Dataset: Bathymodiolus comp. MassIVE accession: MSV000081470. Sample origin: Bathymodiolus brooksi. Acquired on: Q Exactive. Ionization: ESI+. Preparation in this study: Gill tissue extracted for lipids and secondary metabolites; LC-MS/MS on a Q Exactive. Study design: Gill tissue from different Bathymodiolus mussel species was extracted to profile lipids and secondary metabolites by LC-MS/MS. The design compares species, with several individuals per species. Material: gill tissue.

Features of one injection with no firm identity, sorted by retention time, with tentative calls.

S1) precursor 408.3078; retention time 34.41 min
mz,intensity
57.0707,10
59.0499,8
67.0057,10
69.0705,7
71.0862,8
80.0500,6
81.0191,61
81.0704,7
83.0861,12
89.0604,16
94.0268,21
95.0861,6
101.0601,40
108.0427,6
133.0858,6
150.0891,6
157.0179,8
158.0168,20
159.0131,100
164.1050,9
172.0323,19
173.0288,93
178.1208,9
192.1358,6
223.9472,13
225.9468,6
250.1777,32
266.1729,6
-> Low-mass fragments fit 133.0858 C6H13O3+, 101.0601 C5H9O2+, 95.0861 C7H11+, 89.0604 C4H9O2+, 83.0861 C6H11+, 81.0704 C6H9+, 80.0500 C5H6N+, 71.0862 C5H11+, 69.0705 C5H9+. No formula scored well. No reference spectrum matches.

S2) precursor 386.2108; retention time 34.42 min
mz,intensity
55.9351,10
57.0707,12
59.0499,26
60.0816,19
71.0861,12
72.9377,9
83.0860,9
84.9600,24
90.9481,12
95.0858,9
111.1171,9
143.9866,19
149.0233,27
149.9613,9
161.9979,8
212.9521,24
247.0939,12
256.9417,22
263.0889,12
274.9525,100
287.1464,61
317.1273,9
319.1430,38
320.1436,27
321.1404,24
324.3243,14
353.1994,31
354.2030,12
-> Low-mass fragments fit 149.0233 C8H5O3+, 111.1171 C8H15+, 95.0858 C7H11+, 83.0860 C6H11+, 71.0861 C5H11+. No formula scored well. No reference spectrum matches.

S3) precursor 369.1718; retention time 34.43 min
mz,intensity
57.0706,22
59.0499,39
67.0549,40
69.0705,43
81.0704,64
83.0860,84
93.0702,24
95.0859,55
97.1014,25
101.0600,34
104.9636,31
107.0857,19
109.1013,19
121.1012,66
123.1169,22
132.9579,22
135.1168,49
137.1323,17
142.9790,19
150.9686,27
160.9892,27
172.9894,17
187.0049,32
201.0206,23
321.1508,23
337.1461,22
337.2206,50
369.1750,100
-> Mass differences fit CH4O to 337.1461. Low-mass fragments fit 135.1168 C10H15+, 123.1169 C9H15+, 121.1012 C9H13+, 109.1013 C8H13+, 107.0857 C8H11+, 101.0600 C5H9O2+, 97.1014 C7H13+, 95.0859 C7H11+, 93.0702 C7H9+, 83.0860 C6H11+, 81.0704 C6H9+, 69.0705 C5H9+, 67.0549 C5H7+, 57.0706 C4H9+. No formula scored well. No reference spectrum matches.

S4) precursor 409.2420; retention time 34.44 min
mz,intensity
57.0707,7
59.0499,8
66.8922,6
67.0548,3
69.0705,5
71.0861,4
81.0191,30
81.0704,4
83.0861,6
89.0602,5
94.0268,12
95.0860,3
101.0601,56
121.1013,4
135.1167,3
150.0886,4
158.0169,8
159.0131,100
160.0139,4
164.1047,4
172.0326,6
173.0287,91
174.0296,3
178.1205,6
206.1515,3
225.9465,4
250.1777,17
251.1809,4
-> Low-mass fragments fit 101.0601 C5H9O2+, 89.0602 C4H9O2+, 83.0861 C6H11+. No formula scored well. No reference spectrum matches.

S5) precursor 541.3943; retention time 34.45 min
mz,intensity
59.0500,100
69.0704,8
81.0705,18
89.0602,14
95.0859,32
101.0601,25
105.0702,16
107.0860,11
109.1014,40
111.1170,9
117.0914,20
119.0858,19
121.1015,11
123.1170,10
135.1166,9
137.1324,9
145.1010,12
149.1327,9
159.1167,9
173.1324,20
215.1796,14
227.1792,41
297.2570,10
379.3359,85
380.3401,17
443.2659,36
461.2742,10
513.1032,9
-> [M+H]+ of C27H56O10; best candidate, uncertain: PPG (9), CC(O)COC(C)COC(C)COC(C)COC(C)COC(C)COC(C)COC(C)COC(C)CO. Class: Organooxygen compounds. A better scan would help confirm this.
Chance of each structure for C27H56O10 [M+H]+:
PPG (9), CC(O)COC(C)COC(C)COC(C)COC(C)COC(C)COC(C)COC(C)COC(C)CO, p=68%
something else, p=32%
Peak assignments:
m/z 227.1792 C17H23+
m/z 215.1796 C16H23+
m/z 173.1324 C13H17+
m/z 159.1167 C12H15+
m/z 149.1327 C11H17+
m/z 145.1010 C11H13+
m/z 137.1324 C10H17+
m/z 135.1166 C10H15+
m/z 123.1170 C9H15+
m/z 121.1015 C9H13+
m/z 119.0858 C9H11+
m/z 117.0914 C6H13O2+
m/z 111.1170 C8H15+
m/z 109.1014 C8H13+
m/z 107.0860 C8H11+
m/z 105.0702 C8H9+
m/z 101.0601 C5H9O2+
m/z 95.0859 C7H11+
m/z 89.0602 C4H9O2+
m/z 81.0705 C6H9+
m/z 69.0704 C5H9+
m/z 59.0500 C3H7O+

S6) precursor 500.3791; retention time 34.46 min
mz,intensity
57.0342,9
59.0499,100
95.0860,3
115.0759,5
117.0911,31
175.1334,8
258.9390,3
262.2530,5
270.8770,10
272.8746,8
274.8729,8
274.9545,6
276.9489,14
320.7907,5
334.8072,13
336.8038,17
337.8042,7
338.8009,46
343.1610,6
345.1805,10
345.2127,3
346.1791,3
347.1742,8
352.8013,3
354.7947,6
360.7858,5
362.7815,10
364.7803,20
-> Likely PPG (8), CC(O)COC(C)COC(C)COC(C)COC(C)COC(C)COC(C)COC(C)CO (C24H50O9, [M+NH4]+). Class: Organooxygen compounds. A better scan would help confirm this.
Chance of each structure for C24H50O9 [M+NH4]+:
PPG (8), CC(O)COC(C)COC(C)COC(C)COC(C)COC(C)COC(C)COC(C)CO, p=79%
something else, p=21%
Peak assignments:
m/z 262.2530 C18H32N+
m/z 175.1334 C9H19O3+
m/z 117.0911 C6H13O2+
m/z 115.0759 C6H11O2+
m/z 59.0499 C3H7O+
m/z 57.0342 C3H5O+

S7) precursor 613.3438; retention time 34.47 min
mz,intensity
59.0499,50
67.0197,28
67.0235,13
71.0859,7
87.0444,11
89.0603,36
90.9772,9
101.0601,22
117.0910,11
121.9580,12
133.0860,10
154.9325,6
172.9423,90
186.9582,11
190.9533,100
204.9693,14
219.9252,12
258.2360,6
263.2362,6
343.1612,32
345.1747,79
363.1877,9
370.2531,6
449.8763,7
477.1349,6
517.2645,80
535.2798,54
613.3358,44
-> Low-mass fragments fit 133.0860 C6H13O3+, 117.0910 C6H13O2+, 101.0601 C5H9O2+, 89.0603 C4H9O2+, 87.0444 C4H7O2+, 71.0859 C5H11+. No formula scored well. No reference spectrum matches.

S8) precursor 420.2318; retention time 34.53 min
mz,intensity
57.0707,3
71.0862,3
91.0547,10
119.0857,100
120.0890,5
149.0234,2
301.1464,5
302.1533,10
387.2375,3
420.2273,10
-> Low-mass fragments fit 119.0857 C9H11+, 91.0547 C7H7+. Formula candidates: C22H34N3O3S+, score 0.10. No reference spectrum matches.

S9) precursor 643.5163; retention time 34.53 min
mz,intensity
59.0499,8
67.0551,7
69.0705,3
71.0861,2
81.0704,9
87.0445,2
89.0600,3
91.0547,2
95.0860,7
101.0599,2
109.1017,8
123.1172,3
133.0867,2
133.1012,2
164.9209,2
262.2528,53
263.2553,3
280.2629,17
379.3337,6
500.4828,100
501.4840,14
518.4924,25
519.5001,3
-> Tentatively CCCCCCCCCC=CCCC=CC(O)C(COP(=O)(O)CCN)NC(=O)CCCCCCCCCCCCCCC or a related isomer (C36H71N2O5P, [M+H]+).
Chance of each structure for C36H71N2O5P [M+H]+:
CCCCCCCCCC=CCCC=CC(O)C(COP(=O)(O)CCN)NC(=O)CCCCCCCCCCCCCCC, p=38%
something else, p=62%
Peak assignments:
m/z 500.4828 C34H62NO+
m/z 262.2528 C18H32N+
m/z 109.1017 C8H13+
m/z 95.0860 C7H11+
m/z 81.0704 C6H9+
m/z 67.0551 C5H7+
m/z 59.0499 C3H7O+

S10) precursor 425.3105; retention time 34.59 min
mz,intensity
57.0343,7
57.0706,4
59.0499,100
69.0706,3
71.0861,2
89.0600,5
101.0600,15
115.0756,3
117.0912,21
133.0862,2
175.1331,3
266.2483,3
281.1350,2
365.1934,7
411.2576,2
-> Likely PPG (7), CC(O)COC(C)COC(C)COC(C)COC(C)COC(C)COC(C)CO (C21H44O8, [M+H]+). Class: Organooxygen compounds.
Chance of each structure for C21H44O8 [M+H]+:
PPG (7), CC(O)COC(C)COC(C)COC(C)COC(C)COC(C)COC(C)CO, p=71%
something else, p=29%
Peak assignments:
m/z 117.0912 C6H13O2+
m/z 101.0600 C5H9O2+
m/z 89.0600 C4H9O2+ from *COC(C)CO
m/z 59.0499 C3H7O+
m/z 57.0343 C3H5O+

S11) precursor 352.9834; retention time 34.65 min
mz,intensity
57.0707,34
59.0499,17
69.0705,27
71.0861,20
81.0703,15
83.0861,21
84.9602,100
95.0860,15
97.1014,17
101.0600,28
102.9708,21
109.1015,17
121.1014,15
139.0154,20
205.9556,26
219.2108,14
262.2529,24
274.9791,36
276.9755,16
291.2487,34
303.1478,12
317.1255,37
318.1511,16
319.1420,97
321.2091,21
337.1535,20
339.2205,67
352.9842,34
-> Low-mass fragments fit 121.1014 C9H13+, 109.1015 C8H13+, 101.0600 C5H9O2+, 97.1014 C7H13+, 95.0860 C7H11+, 83.0861 C6H11+, 81.0703 C6H9+, 71.0861 C5H11+, 69.0705 C5H9+. No formula scored well. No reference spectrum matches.

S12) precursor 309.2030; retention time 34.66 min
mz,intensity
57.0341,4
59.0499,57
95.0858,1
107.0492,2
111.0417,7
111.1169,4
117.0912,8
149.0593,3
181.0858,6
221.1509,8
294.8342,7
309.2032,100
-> [M+Na]+ of C16H30O4; best candidate, uncertain: 2,2,4-Trimethyl-1,3-pentadienol diisobutyrate, CC(C)C(=O)OCC(C)(C)C(OC(=O)C(C)C)C(C)C.
Chance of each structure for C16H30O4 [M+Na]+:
2,2,4-Trimethyl-1,3-pentadienol diisobutyrate, CC(C)C(=O)OCC(C)(C)C(OC(=O)C(C)C)C(C)C, p=52%
something else, p=48%
Peak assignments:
m/z 309.2032 C16H30NaO4+ precursor
m/z 221.1509 C12H22NaO2+
m/z 117.0912 C6H13O2+
m/z 111.1169 C8H15+
m/z 111.0417 C4H8NaO2+
m/z 107.0492 C7H7O+
m/z 59.0499 C3H7O+
m/z 57.0341 C3H5O+

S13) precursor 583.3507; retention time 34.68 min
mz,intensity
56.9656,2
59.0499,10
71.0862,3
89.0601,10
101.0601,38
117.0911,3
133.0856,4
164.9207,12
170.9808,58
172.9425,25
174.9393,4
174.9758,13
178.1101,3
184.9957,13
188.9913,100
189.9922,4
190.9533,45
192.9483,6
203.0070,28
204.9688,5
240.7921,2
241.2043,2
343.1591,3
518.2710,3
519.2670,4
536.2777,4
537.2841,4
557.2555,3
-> Low-mass fragments fit 101.0601 C5H9O2+, 89.0601 C4H9O2+. No formula scored well. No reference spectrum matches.

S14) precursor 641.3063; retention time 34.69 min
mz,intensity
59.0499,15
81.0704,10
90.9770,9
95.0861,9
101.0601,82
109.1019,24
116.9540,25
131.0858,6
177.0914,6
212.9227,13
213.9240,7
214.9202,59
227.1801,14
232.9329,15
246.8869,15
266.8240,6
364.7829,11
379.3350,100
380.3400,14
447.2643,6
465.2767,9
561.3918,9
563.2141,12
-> Low-mass fragments fit 131.0858 C10H11+, 109.1019 C8H13+, 101.0601 C5H9O2+, 95.0861 C7H11+, 81.0704 C6H9+. No formula scored well. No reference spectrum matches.

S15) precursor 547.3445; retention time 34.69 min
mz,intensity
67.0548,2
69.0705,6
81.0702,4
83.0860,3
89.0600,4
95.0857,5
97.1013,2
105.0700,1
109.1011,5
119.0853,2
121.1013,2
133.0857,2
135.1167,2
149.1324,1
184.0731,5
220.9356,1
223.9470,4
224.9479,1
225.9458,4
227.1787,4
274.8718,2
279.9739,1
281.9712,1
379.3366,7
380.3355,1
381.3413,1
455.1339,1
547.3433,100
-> Low-mass fragments fit 149.1324 C11H17+, 135.1167 C10H15+, 121.1013 C9H13+, 109.1011 C8H13+, 105.0700 C8H9+, 97.1013 C7H13+, 95.0857 C7H11+, 89.0600 C4H9O2+, 83.0860 C6H11+, 81.0702 C6H9+, 69.0705 C5H9+, 67.0548 C5H7+. No formula scored well. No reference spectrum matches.

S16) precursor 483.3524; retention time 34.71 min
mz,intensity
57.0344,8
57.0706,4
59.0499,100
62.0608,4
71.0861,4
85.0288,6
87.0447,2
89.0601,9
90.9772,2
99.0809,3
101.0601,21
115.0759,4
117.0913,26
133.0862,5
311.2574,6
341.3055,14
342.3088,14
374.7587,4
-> [M+H]+ of C24H50O9; best candidate, uncertain: PPG (8), CC(O)COC(C)COC(C)COC(C)COC(C)COC(C)COC(C)COC(C)CO.
Chance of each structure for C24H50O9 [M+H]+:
PPG (8), CC(O)COC(C)COC(C)COC(C)COC(C)COC(C)COC(C)COC(C)CO, p=50%
CC(O)COC(C)COC(C)COC(C)COCC(C)OCC(C)OCC(C)OCC(C)O, p=7%
CC(O)COCC(C)OC(C)(C)OC(C)COCC(C)OC(C)(C)OC(C)COCC(C)O, p=3%
something else, p=40%
Peak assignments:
m/z 341.3055 C21H41O3+
m/z 133.0862 C6H13O3+
m/z 117.0913 C6H13O2+
m/z 115.0759 C6H11O2+
m/z 101.0601 C5H9O2+
m/z 89.0601 C4H9O2+
m/z 85.0288 C4H5O2+
m/z 59.0499 C3H7O+
m/z 57.0706 C4H9+
m/z 57.0344 C3H5O+

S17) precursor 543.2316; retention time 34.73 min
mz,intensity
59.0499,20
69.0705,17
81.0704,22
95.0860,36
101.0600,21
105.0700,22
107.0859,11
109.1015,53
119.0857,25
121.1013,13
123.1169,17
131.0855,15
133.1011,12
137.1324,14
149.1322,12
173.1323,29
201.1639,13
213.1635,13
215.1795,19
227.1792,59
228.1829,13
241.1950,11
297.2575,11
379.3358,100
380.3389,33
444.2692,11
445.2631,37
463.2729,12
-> Low-mass fragments fit 137.1324 C10H17+, 133.1011 C10H13+, 131.0855 C10H11+, 123.1169 C9H15+, 121.1013 C9H13+, 119.0857 C9H11+, 109.1015 C8H13+, 107.0859 C8H11+, 105.0700 C8H9+, 101.0600 C5H9O2+, 95.0860 C7H11+, 81.0704 C6H9+, 69.0705 C5H9+. No formula scored well. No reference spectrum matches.

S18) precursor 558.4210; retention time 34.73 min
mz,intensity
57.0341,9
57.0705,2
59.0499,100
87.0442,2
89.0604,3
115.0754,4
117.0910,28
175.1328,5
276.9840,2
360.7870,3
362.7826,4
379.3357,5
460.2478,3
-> [M+NH4]+ of C27H56O10; best candidate, uncertain: PPG (9), CC(O)COC(C)COC(C)COC(C)COC(C)COC(C)COC(C)COC(C)COC(C)CO. Class: Organooxygen compounds.
Chance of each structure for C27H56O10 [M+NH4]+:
PPG (9), CC(O)COC(C)COC(C)COC(C)COC(C)COC(C)COC(C)COC(C)COC(C)CO, p=58%
something else, p=42%
Peak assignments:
m/z 175.1328 C9H19O3+
m/z 117.0910 C6H13O2+
m/z 59.0499 C3H7O+
m/z 57.0341 C3H5O+

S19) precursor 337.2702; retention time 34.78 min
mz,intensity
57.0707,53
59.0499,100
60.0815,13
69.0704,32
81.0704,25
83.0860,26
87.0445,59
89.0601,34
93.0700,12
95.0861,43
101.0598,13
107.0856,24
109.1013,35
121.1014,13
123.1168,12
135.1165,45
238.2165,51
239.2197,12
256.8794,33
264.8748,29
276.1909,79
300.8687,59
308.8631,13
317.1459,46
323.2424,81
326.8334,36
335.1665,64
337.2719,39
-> Low-mass fragments fit 123.1168 C9H15+, 121.1014 C9H13+, 109.1013 C8H13+, 107.0856 C8H11+, 101.0598 C5H9O2+, 95.0861 C7H11+, 93.0700 C7H9+, 89.0601 C4H9O2+, 87.0445 C4H7O2+, 83.0860 C6H11+, 81.0704 C6H9+, 69.0704 C5H9+. No formula scored well. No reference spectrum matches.
